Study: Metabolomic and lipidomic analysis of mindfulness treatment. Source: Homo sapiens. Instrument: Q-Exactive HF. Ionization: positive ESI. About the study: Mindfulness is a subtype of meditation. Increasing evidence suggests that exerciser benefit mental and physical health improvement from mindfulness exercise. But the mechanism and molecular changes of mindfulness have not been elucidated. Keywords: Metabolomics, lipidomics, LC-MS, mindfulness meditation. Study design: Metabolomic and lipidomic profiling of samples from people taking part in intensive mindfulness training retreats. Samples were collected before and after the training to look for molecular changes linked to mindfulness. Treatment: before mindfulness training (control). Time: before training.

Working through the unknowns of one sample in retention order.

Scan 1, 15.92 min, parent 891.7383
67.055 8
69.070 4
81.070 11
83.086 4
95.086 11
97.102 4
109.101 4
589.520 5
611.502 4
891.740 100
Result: Ion formula probably C56H100NaO6+.
Peaks: 67.055 C5H7+; 69.070 C5H9+; 81.070 C6H9+; 83.086 C6H11+; 95.086 C7H11+; 97.102 C7H13+; 109.101 C8H13+; 611.502 C38H68NaO4+; 891.740 C56H100NaO6+ precursor

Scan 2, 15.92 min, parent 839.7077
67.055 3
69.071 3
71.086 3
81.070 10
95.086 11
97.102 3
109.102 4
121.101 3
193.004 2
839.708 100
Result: C52H96NaO6+; most likely C52H96O6 as [M+Na]+. No structure assigned. Likely class: Glycerolipids. This scan alone may not settle the call. (p = 0.82).
Peaks: 67.055 C5H7+; 69.071 C5H9+; 71.086 C5H11+; 81.070 C6H9+; 95.086 C7H11+; 97.102 C7H13+; 109.102 C8H13+; 121.101 C9H13+; 839.708 C52H96NaO6+ precursor

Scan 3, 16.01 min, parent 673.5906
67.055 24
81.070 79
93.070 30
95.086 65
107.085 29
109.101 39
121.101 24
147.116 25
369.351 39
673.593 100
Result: Probably CE 20:4, C47H76O2, as [M+H]+. (p = 0.84).
Peaks: 67.055 C5H7+; 81.070 C6H9+; 93.070 C7H9+; 95.086 C7H11+; 107.085 C8H11+; 109.101 C8H13+; 121.101 C9H13+; 147.116 C11H15+; 673.593 C47H77O2+ precursor

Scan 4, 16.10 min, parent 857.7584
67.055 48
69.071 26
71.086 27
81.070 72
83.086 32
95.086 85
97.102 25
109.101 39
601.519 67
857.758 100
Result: C55H101O6+; most likely C55H100O6 as [M+H]+. No structure assigned. (p = 0.84).
Peaks: 67.055 C5H7+; 69.071 C5H9+; 71.086 C5H11+; 81.070 C6H9+; 83.086 C6H11+; 95.086 C7H11+; 97.102 C7H13+; 109.101 C8H13+; 601.519 C39H69O4+; 857.758 C55H101O6+ precursor

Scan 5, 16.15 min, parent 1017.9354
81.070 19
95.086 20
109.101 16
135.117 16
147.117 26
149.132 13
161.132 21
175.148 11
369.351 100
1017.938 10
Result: Low-mass fragments fit 161.132 C12H17+, 149.132 C11H17+, 147.117 C11H15+, 135.117 C10H15+, 109.101 C8H13+, 95.086 C7H11+, 81.070 C6H9+. No formula scored well. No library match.

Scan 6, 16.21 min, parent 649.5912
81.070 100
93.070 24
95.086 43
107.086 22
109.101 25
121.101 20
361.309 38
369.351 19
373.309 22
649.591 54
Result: A weak lead: CE 18:2, C45H76O2, [M+H]+. (p = 0.54).
Peaks: 81.070 C6H9+; 93.070 C7H9+; 95.086 C7H11+; 107.086 C8H11+; 109.101 C8H13+; 121.101 C9H13+; 361.309 C24H41O2+; 369.351 C27H45+; 649.591 C45H77O2+ precursor

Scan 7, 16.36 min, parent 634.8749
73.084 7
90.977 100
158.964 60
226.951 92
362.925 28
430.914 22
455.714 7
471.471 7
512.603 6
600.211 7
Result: Reads as inorganic or metal-containing ion. (p = 0.80)

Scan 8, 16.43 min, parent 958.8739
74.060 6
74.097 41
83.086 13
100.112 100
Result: Low-mass fragments fit 100.112 C6H14N+, 83.086 C6H11+, 74.097 C4H12N+, 74.060 C3H8NO+. No formula scored well. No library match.

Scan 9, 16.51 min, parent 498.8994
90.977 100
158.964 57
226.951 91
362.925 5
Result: Likely salt cluster ion: C7H3O10F6Na6+. (p = 0.96)

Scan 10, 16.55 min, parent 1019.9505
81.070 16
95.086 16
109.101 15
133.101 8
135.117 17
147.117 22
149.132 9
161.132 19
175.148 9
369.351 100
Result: Low-mass fragments fit 161.132 C12H17+, 149.132 C11H17+, 147.117 C11H15+, 135.117 C10H15+, 133.101 C10H13+, 109.101 C8H13+, 95.086 C7H11+, 81.070 C6H9+. No formula scored well. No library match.

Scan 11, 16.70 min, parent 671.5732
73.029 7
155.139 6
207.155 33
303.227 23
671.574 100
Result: Ion formula C45H76NaO2+; adduct and structure open. This scan alone may not settle the call.

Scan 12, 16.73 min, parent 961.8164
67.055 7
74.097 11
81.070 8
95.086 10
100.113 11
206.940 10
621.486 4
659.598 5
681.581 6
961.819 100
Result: Ion formula C61H110NaO6+; adduct and structure open. Likely class: Glycerolipids. Another ion of the same compound would help confirm this. (p = 0.98).
Peaks: 67.055 C5H7+; 81.070 C6H9+; 95.086 C7H11+; 621.486 C39H66NaO4+; 961.819 C61H110NaO6+ precursor

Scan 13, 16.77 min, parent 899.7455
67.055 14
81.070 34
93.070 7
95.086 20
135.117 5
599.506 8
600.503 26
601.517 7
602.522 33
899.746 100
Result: Ion formula probably C55H104KO6+.
Peaks: 67.055 C5H7+; 81.070 C6H9+; 93.070 C7H9+; 95.086 C7H11+; 135.117 C10H15+; 899.746 C55H104KO6+ precursor

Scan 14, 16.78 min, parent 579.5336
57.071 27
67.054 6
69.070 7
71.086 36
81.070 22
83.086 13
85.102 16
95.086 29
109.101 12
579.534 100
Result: C37H71O4+; most likely C37H72O5 as [M+H-H2O]+. No structure assigned. Likely class: Glycerolipids. (p = 0.85).
Peaks: 57.071 C4H9+; 67.054 C5H7+; 69.070 C5H9+; 71.086 C5H11+; 81.070 C6H9+; 83.086 C6H11+; 85.102 C6H13+; 95.086 C7H11+; 109.101 C8H13+; 579.534 C37H71O4+ precursor

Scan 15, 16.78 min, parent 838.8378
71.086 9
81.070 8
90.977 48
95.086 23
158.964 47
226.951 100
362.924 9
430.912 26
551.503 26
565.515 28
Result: Likely salt cluster ion: C12O12F18Na7+. (p = 0.82)

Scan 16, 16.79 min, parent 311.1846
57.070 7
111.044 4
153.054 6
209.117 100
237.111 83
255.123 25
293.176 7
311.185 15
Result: C17H27O5+; most likely C17H26O5 as [M+H]+. No structure assigned. (p = 0.83).
Peaks: 57.070 C4H9+; 111.044 C6H7O2+; 153.054 C8H9O3+; 209.117 C12H17O3+; 255.123 C13H19O5+ (C4H8 lost); 293.176 C17H25O4+ (H2O lost); 311.185 C17H27O5+ precursor

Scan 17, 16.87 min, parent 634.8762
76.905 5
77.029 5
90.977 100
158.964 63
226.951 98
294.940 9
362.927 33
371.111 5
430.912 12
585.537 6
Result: Reads as inorganic or metal-containing ion. (p = 0.80)

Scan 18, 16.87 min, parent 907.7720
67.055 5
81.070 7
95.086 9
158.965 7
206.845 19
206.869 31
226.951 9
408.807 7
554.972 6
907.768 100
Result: Low-mass fragments fit 95.086 C7H11+, 81.070 C6H9+, 67.055 C5H7+. No formula scored well. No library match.

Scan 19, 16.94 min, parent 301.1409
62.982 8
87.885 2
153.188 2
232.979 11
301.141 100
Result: Ion formula probably C16H22NaO4+.

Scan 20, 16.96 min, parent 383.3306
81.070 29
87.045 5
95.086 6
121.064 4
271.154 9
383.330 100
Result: Ion formula probably C27H43O+. Likely class: Steroids and steroid derivatives. (p = 0.88).
Chance of each structure for C27H42O [M+H]+: 3,5-cholestadien-7-one, CC(C)CCCC(C)C1CCC2C3C(=O)C=C4C=CCCC4(C)C3CCC12C 0.30; CC(C)CCCC(C)C1CCC2C3C(C=O)=C4C=CCCC4(C)C3CCC12C 0.14; CC(C)CCCC(C)C1CCC2C3CCC4=CC=CC(=O)C4(C)C3CCC12C 0.06; CC(C)CCCC(C)C1CCC2C3CC(=O)C4=CC=CCC4(C)C3CCC12C 0.05; CC(C)CCCC(C)C1CCC2C3CC=C4C(=O)C=CCC4(C)C3CCC12C 0.04; none of these 0.41
Peaks: 81.070 C6H9+; 95.086 C7H11+; 121.064 C8H9O+; 383.330 C27H43O+ precursor

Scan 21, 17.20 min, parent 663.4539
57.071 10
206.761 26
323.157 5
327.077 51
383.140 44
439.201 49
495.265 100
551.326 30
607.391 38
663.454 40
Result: Ion formula probably C42H64O4P+. This spectrum alone may not be enough to confirm it.

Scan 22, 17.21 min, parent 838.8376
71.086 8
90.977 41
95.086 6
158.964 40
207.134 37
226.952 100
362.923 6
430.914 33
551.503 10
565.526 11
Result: Low-mass fragments fit 95.086 C7H11+, 71.086 C5H11+. No formula scored well. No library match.

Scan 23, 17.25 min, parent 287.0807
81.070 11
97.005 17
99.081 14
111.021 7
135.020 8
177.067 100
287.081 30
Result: Tentatively CCC1(COP(C)(=O)OC)COP(C)(=O)OC1 or a related isomer (C9H20O6P2, [M+H]+). Likely class: Organooxygen compounds. (p = 0.53).
Chance of each structure for C9H20O6P2 [M+H]+: CCC1(COP(C)(=O)OC)COP(C)(=O)OC1 0.46; none of these 0.54
Peaks: 81.070 C6H9+; 97.005 CH6O3P+; 99.081 C6H11O+; 111.021 C2H8O3P+; 135.020 C4H8O3P+; 177.067 C7H14O3P+; 287.081 C9H21O6P2+ precursor

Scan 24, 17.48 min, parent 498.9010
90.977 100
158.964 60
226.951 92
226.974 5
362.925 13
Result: Likely salt cluster ion: C7H3O10F6Na6+. (p = 0.96)

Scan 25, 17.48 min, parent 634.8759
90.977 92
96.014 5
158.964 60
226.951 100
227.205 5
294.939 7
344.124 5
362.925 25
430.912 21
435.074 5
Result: Reads as inorganic or metal-containing ion. (p = 0.80)

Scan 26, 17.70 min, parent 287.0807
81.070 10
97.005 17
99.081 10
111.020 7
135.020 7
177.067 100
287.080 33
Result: Tentatively CCC1(COP(C)(=O)OC)COP(C)(=O)OC1 or a related isomer (C9H20O6P2, [M+H]+). Likely class: Organooxygen compounds. (p = 0.53).
Chance of each structure for C9H20O6P2 [M+H]+: CCC1(COP(C)(=O)OC)COP(C)(=O)OC1 0.46; none of these 0.54
Peaks: 81.070 C6H9+; 97.005 CH6O3P+; 99.081 C6H11O+; 111.020 C2H8O3P+; 135.020 C4H8O3P+; 177.067 C7H14O3P+; 287.080 C9H21O6P2+ precursor

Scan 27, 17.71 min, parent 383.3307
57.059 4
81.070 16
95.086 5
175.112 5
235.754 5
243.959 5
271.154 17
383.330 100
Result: Ion formula probably C27H43O+.

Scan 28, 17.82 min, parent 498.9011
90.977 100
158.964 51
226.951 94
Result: Likely salt cluster ion: C7H3O10F6Na6+. (p = 0.96)

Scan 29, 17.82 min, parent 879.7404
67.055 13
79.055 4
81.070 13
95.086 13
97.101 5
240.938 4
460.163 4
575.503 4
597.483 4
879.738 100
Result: Low-mass fragments fit 97.101 C7H13+, 95.086 C7H11+, 81.070 C6H9+, 79.055 C6H7+, 67.055 C5H7+. No formula scored well. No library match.

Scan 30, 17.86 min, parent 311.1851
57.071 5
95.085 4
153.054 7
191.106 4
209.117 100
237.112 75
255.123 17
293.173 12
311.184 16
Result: C17H27O5+; most likely C17H26O5 as [M+H]+. No structure assigned. (p = 0.83).
Peaks: 57.071 C4H9+; 95.085 C7H11+; 153.054 C8H9O3+; 209.117 C12H17O3+; 237.112 C13H17O4+ (C4H10O lost); 255.123 C13H19O5+ (C4H8 lost); 311.184 C17H27O5+ precursor
